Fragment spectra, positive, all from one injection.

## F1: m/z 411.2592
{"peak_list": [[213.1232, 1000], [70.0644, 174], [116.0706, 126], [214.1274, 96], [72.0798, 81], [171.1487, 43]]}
Likely CC(C)C(N)C(=O)NC(C(=O)N1CCCC1C(=O)N1CCCC1C(=O)O)C(C)C or a close isomer (C20H34N4O5, [M+H]+). Likely class: Polypeptides. Confidence 0.76. tR 2.0 min.
Assigned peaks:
  213.1232: C10H17N2O3+
  171.1487: C9H19N2O+
  116.0706: C5H10NO2+
  72.0798: C4H10N+
  70.0644: C4H8N+
Ranked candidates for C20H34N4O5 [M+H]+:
  CC(C)C(N)C(=O)NC(C(=O)N1CCCC1C(=O)N1CCCC1C(=O)O)C(C)C: 76%
  something else: 24%

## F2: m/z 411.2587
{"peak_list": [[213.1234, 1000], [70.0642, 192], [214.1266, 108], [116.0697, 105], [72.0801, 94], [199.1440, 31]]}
Likely CC(C)C(N)C(=O)NC(C(=O)N1CCCC1C(=O)N1CCCC1C(=O)O)C(C)C or a close isomer (C20H34N4O5, [M+H]+). Likely class: Polypeptides. Confidence 0.76. tR 2.0 min.
Assigned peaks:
  213.1234: C10H17N2O3+
  116.0697: C5H10NO2+
  72.0801: C4H10N+
  70.0642: C4H8N+
Ranked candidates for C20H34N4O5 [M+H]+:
  CC(C)C(N)C(=O)NC(C(=O)N1CCCC1C(=O)N1CCCC1C(=O)O)C(C)C: 76%
  something else: 24%

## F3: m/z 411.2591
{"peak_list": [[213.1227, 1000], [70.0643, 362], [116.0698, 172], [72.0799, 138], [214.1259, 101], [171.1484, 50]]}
Likely CC(C)C(N)C(=O)NC(C(=O)N1CCCC1C(=O)N1CCCC1C(=O)O)C(C)C or a close isomer (C20H34N4O5, [M+H]+). Likely class: Polypeptides. Confidence 0.76. tR 2.0 min.
Assigned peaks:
  213.1227: C10H17N2O3+
  171.1484: C9H19N2O+
  116.0698: C5H10NO2+
  72.0799: C4H10N+
  70.0643: C4H8N+
Ranked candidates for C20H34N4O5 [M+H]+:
  CC(C)C(N)C(=O)NC(C(=O)N1CCCC1C(=O)N1CCCC1C(=O)O)C(C)C: 76%
  something else: 24%

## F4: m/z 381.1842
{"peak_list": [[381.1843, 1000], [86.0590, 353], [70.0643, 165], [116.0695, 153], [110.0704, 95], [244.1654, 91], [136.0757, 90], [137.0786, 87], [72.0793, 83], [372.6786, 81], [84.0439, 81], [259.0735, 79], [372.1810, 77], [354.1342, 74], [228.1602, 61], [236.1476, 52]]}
Low-mass fragments fit 110.0704 C5H8N3+, 84.0439 C4H6NO+. Commonly read as 110.0704 (histidine immonium), 84.0439 (glutamate or glutamine fragment), though other structures fit. tR 2.1 min.

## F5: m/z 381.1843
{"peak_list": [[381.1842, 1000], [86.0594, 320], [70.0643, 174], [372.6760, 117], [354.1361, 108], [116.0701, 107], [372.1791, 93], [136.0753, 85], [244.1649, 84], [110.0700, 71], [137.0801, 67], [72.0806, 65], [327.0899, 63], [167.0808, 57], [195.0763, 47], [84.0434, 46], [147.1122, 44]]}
Low-mass fragments fit 167.0808 C8H11N2O2+, 147.1122 C6H15N2O2+, 137.0801 C5H13O4+, 136.0753 C8H10NO+, 116.0701 C5H10NO2+, 86.0594 C4H8NO+, 72.0806 C4H10N+. Commonly read as 136.0753 (tyrosine immonium), though other structures fit. tR 2.1 min.

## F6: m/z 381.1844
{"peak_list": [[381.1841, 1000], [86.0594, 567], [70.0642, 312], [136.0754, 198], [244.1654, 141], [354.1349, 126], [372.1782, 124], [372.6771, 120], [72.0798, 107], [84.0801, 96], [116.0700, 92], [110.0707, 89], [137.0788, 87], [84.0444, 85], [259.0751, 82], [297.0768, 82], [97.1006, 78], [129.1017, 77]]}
Low-mass fragments fit 136.0754 C8H10NO+, 129.1017 C6H13N2O+, 116.0700 C5H10NO2+, 110.0707 C5H8N3+, 97.1006 C7H13+, 86.0594 C4H8NO+, 84.0801 C5H10N+, 84.0444 C4H6NO+. Commonly read as 136.0754 (tyrosine immonium), 110.0707 (histidine immonium), 84.0801 (lysine or pipecolate immonium), though other structures fit. tR 2.1 min.

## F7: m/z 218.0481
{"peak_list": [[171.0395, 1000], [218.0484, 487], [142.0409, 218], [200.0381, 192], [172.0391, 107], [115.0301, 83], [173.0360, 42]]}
Losses from the precursor: H2O to 200.0381. tR 2.2 min.

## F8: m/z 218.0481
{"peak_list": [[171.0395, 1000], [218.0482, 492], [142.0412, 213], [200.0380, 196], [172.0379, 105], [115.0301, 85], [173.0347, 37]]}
Losses from the precursor: H2O to 200.0380. tR 2.2 min.

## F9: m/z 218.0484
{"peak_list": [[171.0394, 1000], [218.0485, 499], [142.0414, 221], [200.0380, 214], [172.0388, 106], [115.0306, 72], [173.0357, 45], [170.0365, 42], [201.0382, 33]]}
Losses from the precursor: H2O to 200.0380. tR 2.2 min.

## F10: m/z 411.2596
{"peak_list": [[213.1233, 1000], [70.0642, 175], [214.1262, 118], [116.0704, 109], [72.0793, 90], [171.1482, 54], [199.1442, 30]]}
Likely CC(C)C(N)C(=O)NC(C(=O)N1CCCC1C(=O)N1CCCC1C(=O)O)C(C)C or a close isomer (C20H34N4O5, [M+H]+). Likely class: Polypeptides. Confidence 0.76. tR 2.2 min.
Assigned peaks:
  213.1233: C10H17N2O3+
  171.1482: C9H19N2O+
  116.0704: C5H10NO2+
  70.0642: C4H8N+
Ranked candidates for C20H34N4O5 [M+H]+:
  CC(C)C(N)C(=O)NC(C(=O)N1CCCC1C(=O)N1CCCC1C(=O)O)C(C)C: 76%
  something else: 24%

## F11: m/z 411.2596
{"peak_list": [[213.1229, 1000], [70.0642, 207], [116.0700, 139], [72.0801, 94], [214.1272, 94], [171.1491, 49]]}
Likely CC(C)C(N)C(=O)NC(C(=O)N1CCCC1C(=O)N1CCCC1C(=O)O)C(C)C or a close isomer (C20H34N4O5, [M+H]+). Likely class: Polypeptides. Confidence 0.76. tR 2.3 min.
Assigned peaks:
  213.1229: C10H17N2O3+
  171.1491: C9H19N2O+
  116.0700: C5H10NO2+
  72.0801: C4H10N+
  70.0642: C4H8N+
Ranked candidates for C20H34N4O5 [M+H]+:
  CC(C)C(N)C(=O)NC(C(=O)N1CCCC1C(=O)N1CCCC1C(=O)O)C(C)C: 76%
  something else: 24%

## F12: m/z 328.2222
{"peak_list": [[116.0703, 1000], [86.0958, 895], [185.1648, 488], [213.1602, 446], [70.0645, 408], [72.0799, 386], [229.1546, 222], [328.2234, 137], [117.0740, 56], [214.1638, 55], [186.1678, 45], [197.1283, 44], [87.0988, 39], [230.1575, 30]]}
Tentatively Leu-Val-Pro, CC(C)CC(N)C(=O)NC(C(=O)N1CCCC1C(=O)O)C(C)C or a related isomer (C16H29N3O4, [M+H]+). Likely class: Carboxylic acids and derivatives. Confidence 0.52. tR 2.3 min.
Assigned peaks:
  328.2234: C16H30N3O4+ precursor
  229.1546: C11H21N2O3+ (loss of C5H9NO)
  197.1283: C10H17N2O2+
  185.1648: C10H21N2O+
  116.0703: C5H10NO2+
  86.0958: C5H12N+
  72.0799: C4H10N+
  70.0645: C4H8N+
Ranked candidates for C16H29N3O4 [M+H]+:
  Ile-Val-Pro, CCC(C)C(N)C(=O)NC(C(=O)N1CCCC1C(=O)O)C(C)C: 10%
  Val-Ile-Pro, CCC(C)C(NC(=O)C(N)C(C)C)C(=O)N1CCCC1C(=O)O: 8%
  Leu-Val-Pro, CC(C)CC(N)C(=O)NC(C(=O)N1CCCC1C(=O)O)C(C)C: 6%
  Val-Leu-Pro, CC(C)CC(NC(=O)C(N)C(C)C)C(=O)N1CCCC1C(=O)O: 4%
  something else: 72%

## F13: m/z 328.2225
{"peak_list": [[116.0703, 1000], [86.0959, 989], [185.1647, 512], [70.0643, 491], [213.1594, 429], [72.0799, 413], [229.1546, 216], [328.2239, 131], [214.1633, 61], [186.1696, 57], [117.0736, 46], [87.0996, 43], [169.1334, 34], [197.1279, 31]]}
Tentatively Leu-Val-Pro, CC(C)CC(N)C(=O)NC(C(=O)N1CCCC1C(=O)O)C(C)C or a related isomer (C16H29N3O4, [M+H]+). Likely class: Carboxylic acids and derivatives. Confidence 0.52. tR 2.3 min.
Assigned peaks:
  328.2239: C16H30N3O4+ precursor
  229.1546: C11H21N2O3+ (loss of C5H9NO)
  213.1594: C11H21N2O2+
  185.1647: C10H21N2O+
  116.0703: C5H10NO2+
  86.0959: C5H12N+
  72.0799: C4H10N+
  70.0643: C4H8N+
Ranked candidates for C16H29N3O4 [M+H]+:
  Ile-Val-Pro, CCC(C)C(N)C(=O)NC(C(=O)N1CCCC1C(=O)O)C(C)C: 10%
  Val-Ile-Pro, CCC(C)C(NC(=O)C(N)C(C)C)C(=O)N1CCCC1C(=O)O: 8%
  Leu-Val-Pro, CC(C)CC(N)C(=O)NC(C(=O)N1CCCC1C(=O)O)C(C)C: 6%
  Val-Leu-Pro, CC(C)CC(NC(=O)C(N)C(C)C)C(=O)N1CCCC1C(=O)O: 4%
  something else: 72%

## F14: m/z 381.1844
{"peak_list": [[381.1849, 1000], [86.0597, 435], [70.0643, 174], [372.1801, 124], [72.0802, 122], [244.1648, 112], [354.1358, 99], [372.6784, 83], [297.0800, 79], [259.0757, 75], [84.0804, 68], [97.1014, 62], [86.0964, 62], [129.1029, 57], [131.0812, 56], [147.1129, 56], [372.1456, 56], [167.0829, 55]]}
Low-mass fragments fit 131.0812 C5H11N2O2+, 86.0964 C5H12N+, 86.0597 C4H8NO+, 84.0804 C5H10N+, 72.0802 C4H10N+. Commonly read as 84.0804 (lysine or pipecolate immonium), though other structures fit. tR 2.3 min.

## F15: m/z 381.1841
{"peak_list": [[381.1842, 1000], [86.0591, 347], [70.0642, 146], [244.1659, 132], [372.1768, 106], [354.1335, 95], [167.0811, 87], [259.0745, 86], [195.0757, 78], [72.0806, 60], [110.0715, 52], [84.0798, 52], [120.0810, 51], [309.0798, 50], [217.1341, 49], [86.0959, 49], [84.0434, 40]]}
Low-mass fragments fit 167.0811 C8H11N2O2+, 86.0959 C5H12N+, 72.0806 C4H10N+. tR 2.4 min.

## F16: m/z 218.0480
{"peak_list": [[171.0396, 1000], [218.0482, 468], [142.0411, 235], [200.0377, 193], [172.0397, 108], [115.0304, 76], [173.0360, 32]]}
Losses from the precursor: H2O to 200.0377. tR 2.4 min.

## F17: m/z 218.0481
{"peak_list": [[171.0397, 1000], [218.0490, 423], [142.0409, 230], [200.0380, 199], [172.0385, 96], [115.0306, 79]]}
Losses from the precursor: H2O to 200.0380. tR 2.4 min.

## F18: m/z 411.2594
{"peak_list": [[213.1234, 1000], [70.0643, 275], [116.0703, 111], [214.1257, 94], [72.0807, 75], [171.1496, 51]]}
Likely CC(C)C(N)C(=O)NC(C(=O)N1CCCC1C(=O)N1CCCC1C(=O)O)C(C)C or a close isomer (C20H34N4O5, [M+H]+). Likely class: Polypeptides. Confidence 0.76. tR 2.5 min.
Assigned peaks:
  213.1234: C10H17N2O3+
  116.0703: C5H10NO2+
  72.0807: C4H10N+
  70.0643: C4H8N+
Ranked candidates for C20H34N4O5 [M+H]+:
  CC(C)C(N)C(=O)NC(C(=O)N1CCCC1C(=O)N1CCCC1C(=O)O)C(C)C: 76%
  something else: 24%

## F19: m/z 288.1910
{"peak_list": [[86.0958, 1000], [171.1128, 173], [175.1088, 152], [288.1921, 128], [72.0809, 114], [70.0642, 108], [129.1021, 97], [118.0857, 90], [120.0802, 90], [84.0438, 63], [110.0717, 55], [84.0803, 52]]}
Tentatively Ile-Gly-Val, CCC(C)C(N)C(=O)NCC(=O)NC(C(=O)O)C(C)C or a related isomer (C13H25N3O4, [M+H]+). Likely class: Polypeptides. Confidence 0.55. tR 2.5 min.
Assigned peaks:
  288.1921: C13H26N3O4+ precursor
  175.1088: C10H13N3+•
  171.1128: C8H15N2O2+
  129.1021: C6H13N2O+
  120.0802: C8H10N+
  118.0857: C5H12NO2+
  110.0717: C5H8N3+
  86.0958: C5H12N+
  84.0803: C5H10N+
  84.0438: C4H6NO+
  72.0809: C4H10N+
  70.0642: C4H8N+
Ranked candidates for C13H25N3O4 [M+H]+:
  Ile-Gly-Val, CCC(C)C(N)C(=O)NCC(=O)NC(C(=O)O)C(C)C: 55%
  Leu-Gly-Val, CC(C)CC(N)C(=O)NCC(=O)NC(C(=O)O)C(C)C: 6%
  something else: 39%

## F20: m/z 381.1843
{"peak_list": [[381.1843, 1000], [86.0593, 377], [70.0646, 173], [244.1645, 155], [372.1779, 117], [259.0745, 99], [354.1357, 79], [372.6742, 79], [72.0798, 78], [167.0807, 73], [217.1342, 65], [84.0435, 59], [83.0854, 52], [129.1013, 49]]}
Low-mass fragments fit 167.0807 C8H11N2O2+, 129.1013 C6H13N2O+, 86.0593 C4H8NO+, 83.0854 C6H11+, 70.0646 C4H8N+. Commonly read as 70.0646 (proline immonium), though other structures fit. tR 2.6 min.

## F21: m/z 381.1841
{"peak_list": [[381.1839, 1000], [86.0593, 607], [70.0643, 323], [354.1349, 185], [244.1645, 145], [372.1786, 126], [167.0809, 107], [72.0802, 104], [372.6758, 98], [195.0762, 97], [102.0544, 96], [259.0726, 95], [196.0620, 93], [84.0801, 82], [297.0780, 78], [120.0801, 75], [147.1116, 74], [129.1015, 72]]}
Low-mass fragments fit 167.0809 C8H11N2O2+, 129.1015 C6H13N2O+, 120.0801 C8H10N+, 102.0544 C4H8NO2+, 86.0593 C4H8NO+, 84.0801 C5H10N+, 72.0802 C4H10N+. tR 2.6 min.

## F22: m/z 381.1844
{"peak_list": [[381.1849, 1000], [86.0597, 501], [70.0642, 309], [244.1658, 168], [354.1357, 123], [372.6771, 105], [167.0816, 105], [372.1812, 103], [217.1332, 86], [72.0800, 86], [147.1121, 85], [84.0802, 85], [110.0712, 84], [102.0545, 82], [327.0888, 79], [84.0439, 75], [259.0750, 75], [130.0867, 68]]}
Low-mass fragments fit 147.1121 C6H15N2O2+, 110.0712 C5H8N3+, 102.0545 C4H8NO2+, 86.0597 C4H8NO+, 84.0802 C5H10N+, 84.0439 C4H6NO+, 72.0800 C4H10N+. Commonly read as 110.0712 (histidine immonium), 84.0802 (lysine or pipecolate immonium), 84.0439 (glutamate or glutamine fragment), though other structures fit. tR 2.6 min.

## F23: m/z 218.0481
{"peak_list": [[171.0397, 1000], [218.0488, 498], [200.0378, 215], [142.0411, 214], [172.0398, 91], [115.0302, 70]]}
Losses from the precursor: H2O to 200.0378. tR 2.7 min.

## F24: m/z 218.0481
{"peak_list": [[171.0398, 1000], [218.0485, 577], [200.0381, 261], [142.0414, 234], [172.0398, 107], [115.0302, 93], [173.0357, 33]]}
Losses from the precursor: H2O to 200.0381. tR 2.7 min.

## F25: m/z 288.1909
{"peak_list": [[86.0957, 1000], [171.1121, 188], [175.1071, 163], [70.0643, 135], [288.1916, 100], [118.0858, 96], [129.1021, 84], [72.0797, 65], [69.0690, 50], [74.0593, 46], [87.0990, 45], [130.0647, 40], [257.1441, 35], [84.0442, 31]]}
Tentatively Ile-Gly-Val, CCC(C)C(N)C(=O)NCC(=O)NC(C(=O)O)C(C)C or a related isomer (C13H25N3O4, [M+H]+). Likely class: Polypeptides. Confidence 0.55. tR 2.7 min.
Assigned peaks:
  288.1916: C13H26N3O4+ precursor
  175.1071: C7H15N2O3+
  171.1121: C8H15N2O2+
  130.0647: C9H8N+
  129.1021: C6H13N2O+
  118.0858: C5H12NO2+
  86.0957: C5H12N+
  74.0593: C3H8NO+
  72.0797: C4H10N+
  70.0643: C4H8N+
  69.0690: C5H9+
Ranked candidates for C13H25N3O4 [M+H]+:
  Ile-Gly-Val, CCC(C)C(N)C(=O)NCC(=O)NC(C(=O)O)C(C)C: 55%
  Leu-Gly-Val, CC(C)CC(N)C(=O)NCC(=O)NC(C(=O)O)C(C)C: 6%
  something else: 39%

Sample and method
Sample origin: Burkholderia cenocepacia
Acquired on: impact II
Preparation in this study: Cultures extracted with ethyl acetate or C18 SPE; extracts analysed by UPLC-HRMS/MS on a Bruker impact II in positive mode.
Method: positive mode, impact II
Genotype: wild type
Strain: J2315
Medium: M9 minimal medium
Extract: C18 SPE
Data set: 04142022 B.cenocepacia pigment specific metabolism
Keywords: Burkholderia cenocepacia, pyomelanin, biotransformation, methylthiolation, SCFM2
